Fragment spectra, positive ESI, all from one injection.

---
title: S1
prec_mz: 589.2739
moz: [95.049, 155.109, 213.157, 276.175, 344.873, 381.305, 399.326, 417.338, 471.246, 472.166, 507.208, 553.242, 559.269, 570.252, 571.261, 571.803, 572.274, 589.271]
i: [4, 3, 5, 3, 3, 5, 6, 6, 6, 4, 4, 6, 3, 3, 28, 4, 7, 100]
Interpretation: Precursor loses H2O to 571.261. No confident formula. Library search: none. Retention 288 s.

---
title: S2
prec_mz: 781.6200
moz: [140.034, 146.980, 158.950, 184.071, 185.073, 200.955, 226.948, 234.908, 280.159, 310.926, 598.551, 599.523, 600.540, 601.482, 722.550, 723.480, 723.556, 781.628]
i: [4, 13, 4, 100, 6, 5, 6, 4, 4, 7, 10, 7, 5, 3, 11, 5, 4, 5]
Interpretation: The ion is C43H87N2NaO6P+. Retention 494 s.

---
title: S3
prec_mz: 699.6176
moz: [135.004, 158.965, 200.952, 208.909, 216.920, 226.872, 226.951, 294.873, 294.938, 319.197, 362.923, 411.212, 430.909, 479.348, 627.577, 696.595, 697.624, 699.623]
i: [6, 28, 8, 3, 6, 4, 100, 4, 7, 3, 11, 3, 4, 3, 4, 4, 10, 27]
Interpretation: Reads as inorganic or metal-containing ion. A better scan would help confirm this. Retention 602 s.

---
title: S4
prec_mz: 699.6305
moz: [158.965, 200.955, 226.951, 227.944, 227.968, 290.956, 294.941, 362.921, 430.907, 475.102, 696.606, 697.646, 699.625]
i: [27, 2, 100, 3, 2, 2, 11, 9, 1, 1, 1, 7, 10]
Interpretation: Reads as inorganic or metal-containing ion. Retention 667 s.

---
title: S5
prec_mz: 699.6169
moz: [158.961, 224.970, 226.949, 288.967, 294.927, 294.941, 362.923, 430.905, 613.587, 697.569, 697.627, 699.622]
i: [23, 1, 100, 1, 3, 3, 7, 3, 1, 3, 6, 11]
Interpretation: Reads as inorganic or metal-containing ion. Retention 688 s.

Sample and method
Instrument: maXis
Run type: blank
Method: positive mode LC-MS/MS, maXis
Project: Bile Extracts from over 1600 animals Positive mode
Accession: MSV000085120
